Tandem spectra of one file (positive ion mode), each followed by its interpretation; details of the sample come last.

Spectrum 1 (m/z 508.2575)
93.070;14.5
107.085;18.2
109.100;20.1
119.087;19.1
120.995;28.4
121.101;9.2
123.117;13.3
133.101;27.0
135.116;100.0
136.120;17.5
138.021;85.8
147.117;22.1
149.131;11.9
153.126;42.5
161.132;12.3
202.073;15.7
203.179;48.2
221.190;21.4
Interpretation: Small ions: 161.132 C12H17+, 147.117 C11H15+, 133.101 C10H13+, 123.117 C9H15+, 121.101 C9H13+, 107.085 C8H11+, 93.070 C7H9+. RT 239 s.

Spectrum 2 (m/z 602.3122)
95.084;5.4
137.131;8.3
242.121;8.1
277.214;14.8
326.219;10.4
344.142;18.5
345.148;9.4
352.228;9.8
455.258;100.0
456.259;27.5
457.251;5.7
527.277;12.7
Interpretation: Precursor loses C2H5NO2 to 527.277. Ranked ion formulas (unconfirmed): C31H49NNaO7S+, score 0.20. RT 330 s.

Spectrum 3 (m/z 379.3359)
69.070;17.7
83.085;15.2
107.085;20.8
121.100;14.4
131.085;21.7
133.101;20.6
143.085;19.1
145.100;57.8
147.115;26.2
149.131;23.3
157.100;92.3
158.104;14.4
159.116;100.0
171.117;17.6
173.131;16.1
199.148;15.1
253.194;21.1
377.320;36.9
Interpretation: Ion C28H43+, likely [M+H-2H2O]+ of C28H46O2; structure open. Class: Steroids and steroid derivatives. RT 637 s.
Fragment ions: 253.194 = C19H25+; 199.148 = C15H19+; 171.117 = C13H15+; 159.116 = C12H15+; 157.100 = C12H13+; 149.131 = C11H17+; 147.115 = C11H15+; 145.100 = C11H13+; 143.085 = C11H11+; 133.101 = C10H13+; 131.085 = C10H11+; 121.100 = C9H13+; 107.085 = C8H11+; 83.085 = C6H11+; 69.070 = C5H9+

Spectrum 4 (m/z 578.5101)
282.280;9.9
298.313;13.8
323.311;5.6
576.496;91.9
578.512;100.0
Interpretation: Composition C34H69NNaO4+; not identified further. Another ion of the same compound would help confirm this. RT 659 s.

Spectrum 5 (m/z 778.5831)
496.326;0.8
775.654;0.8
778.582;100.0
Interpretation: Composition C43H81NNaO9+; not identified further. Another ion of the same compound would help confirm this. RT 643 s.

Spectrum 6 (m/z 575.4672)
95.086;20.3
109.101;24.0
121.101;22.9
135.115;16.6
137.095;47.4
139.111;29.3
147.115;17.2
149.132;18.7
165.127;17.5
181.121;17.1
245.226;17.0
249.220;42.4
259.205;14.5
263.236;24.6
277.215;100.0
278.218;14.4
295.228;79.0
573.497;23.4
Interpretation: Ion C36H63O5+, likely [M+H]+ of C36H62O5; structure open. RT 627 s.
Fragment ions: 295.228 = C18H31O3+; 277.215 = C18H29O2+; 263.236 = C18H31O+; 259.205 = C18H27O+; 249.220 = C17H29O+; 245.226 = C18H29+; 181.121 = C11H17O2+; 165.127 = C11H17O+; 149.132 = C11H17+; 139.111 = C9H15O+; 137.095 = C9H13O+; 121.101 = C9H13+; 109.101 = C8H13+; 95.086 = C7H11+

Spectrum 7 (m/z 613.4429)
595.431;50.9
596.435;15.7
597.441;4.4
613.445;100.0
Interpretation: Ion C36H62NaO6+, likely [M+Na]+ of C36H62O6; structure open. RT 563 s.
Fragment ions: 613.445 = C36H62NaO6+ (precursor); 595.431 = C36H60NaO5+ (loss of H2O)
Structure candidates for C36H62O6 [M+Na]+, most likely first: CCCCCC1C=CC2C(C=CC(CCCCCCCC(=O)OO)C2CCCCCCCC(=O)OO)C1CCCCC, p=18%; CCCCCCC1CCCC(C2CCC(C3CCC(C(O)CCCCCCCCCCCC4=CC(C)OC4=O)O3)O2)O1, p=3%; CCCCCC1OC1CC=CCCCCCCC(C(=O)O)C(CCCCCCC=CCC1OC1CCCCC)C(=O)O, p=3%; none of these, p=76%

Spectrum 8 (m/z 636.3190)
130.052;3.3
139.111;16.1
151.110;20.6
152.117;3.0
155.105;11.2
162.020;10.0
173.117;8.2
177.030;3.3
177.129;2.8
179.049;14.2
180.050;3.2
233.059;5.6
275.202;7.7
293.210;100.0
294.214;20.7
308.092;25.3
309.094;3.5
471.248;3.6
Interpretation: Ion C28H50N3O11S+, likely [M+H]+ of C28H49N3O11S; structure open. Class: Carboxylic acids and derivatives. RT 279 s.
Fragment ions: 293.210 = C18H29O3+; 173.117 = C9H17O3+; 151.110 = C8H13N3+•; 139.111 = C9H15O+

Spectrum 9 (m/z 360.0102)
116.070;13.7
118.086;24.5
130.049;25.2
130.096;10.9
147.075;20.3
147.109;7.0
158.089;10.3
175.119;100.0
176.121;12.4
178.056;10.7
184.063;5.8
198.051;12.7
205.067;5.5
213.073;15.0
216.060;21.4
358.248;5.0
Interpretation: Small ions: 147.075 C5H11N2O3+, 130.096 C5H12N3O+, 118.086 C5H12NO2+, 116.070 C5H10NO2+. RT 15 s.

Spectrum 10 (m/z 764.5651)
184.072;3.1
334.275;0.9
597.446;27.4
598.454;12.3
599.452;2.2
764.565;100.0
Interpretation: Composition C42H79NNaO9+; not identified further. Another ion of the same compound would help confirm this. RT 626 s.

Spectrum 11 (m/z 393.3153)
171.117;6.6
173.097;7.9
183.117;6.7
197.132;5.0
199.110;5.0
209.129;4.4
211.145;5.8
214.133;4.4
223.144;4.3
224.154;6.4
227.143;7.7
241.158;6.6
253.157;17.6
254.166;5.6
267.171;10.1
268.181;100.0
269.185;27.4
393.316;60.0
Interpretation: Ion formula probably C28H41O+. This spectrum alone may not be enough to confirm it. RT 624 s.
Fragment ions: 393.316 = C28H41O+ (precursor); 268.181 = C19H24O+•; 253.157 = C18H21O+; 241.158 = C17H21O+; 227.143 = C16H19O+; 199.110 = C14H15O+; 197.132 = C15H17+; 183.117 = C14H15+; 171.117 = C13H15+
Structure candidates for C28H40O [M+H]+, most likely first: Ergosta-4,6,8(14),22-tetraen-3-one, CC(C)C(C)C=CC(C)C1CCC2=C3C=CC4=CC(=O)CCC4(C)C3CCC21C, p=22%; none of these, p=78%

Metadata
Source given for the study: food metagenome
MS platform: maXis
Material: truffle hooked
Method: C18 reverse phase UHPLC, maXis Impact HD, ESI positive, LC-MS/MS
Extract: ethanol-water (19:1)
Food source: plant
Data set: GFOP - Food - Italy - Italy plate1
Keywords: food, Italy
MassIVE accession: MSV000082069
